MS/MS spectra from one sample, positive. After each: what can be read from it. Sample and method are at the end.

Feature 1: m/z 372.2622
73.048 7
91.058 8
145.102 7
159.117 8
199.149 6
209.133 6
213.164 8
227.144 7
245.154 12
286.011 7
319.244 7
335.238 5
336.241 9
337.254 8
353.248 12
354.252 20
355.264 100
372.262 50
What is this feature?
Best ion formula, uncertain: C24H35O3+. The selected precursor is its M+1 isotope peak. Eluted at 14.2 min.

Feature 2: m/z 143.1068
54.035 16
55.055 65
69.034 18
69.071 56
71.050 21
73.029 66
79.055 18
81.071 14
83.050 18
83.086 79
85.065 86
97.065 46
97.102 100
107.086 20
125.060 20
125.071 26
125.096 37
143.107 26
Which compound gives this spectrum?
C8H15O2+; most likely C8H14O2 as [M+H]+. No structure assigned. Eluted at 14.3 min.
Peak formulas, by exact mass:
55.055: C4H7+ (C4H8O2 lost)
69.034: C4H5O+ (C4H10O lost)
69.071: C5H9+ (C3H6O2 lost)
71.050: C4H7O+ (C4H8O lost)
73.029: C3H5O2+ (C5H10 lost)
79.055: C6H7+ (C2H8O2 lost)
81.071: C6H9+ (C2H6O2 lost)
83.050: C5H7O+ (C3H8O lost)
83.086: C6H11+ (C2H4O2 lost)
85.065: C5H9O+ (C3H6O lost)
97.065: C6H9O+ (C2H6O lost)
97.102: C7H13+ (CH2O2 lost)
107.086: C8H11+ (2 H2O lost)
125.096: C8H13O+ (H2O lost)
143.107: C8H15O2+ precursor

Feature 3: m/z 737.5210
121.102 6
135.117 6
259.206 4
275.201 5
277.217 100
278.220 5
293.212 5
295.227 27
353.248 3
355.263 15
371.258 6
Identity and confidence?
Best ion formula, uncertain: C42H73O10+. Eluted at 14.2 min.
Peak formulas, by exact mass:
121.102: C9H13+
135.117: C10H15+
275.201: C18H27O2+
277.217: C18H29O2+
293.212: C18H29O3+
295.227: C18H31O3+
355.263: C24H35O2+
371.258: C24H35O3+

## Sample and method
Source: Mus musculus
Acquired on: Q-Exactive
Study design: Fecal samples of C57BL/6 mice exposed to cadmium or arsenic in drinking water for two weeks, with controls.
Medium: drinking water
Material: feces
Method: nanoLC Q-Exactive positive DDA
Time: 2 weeks exposure
Strain: C57BL/6
Title: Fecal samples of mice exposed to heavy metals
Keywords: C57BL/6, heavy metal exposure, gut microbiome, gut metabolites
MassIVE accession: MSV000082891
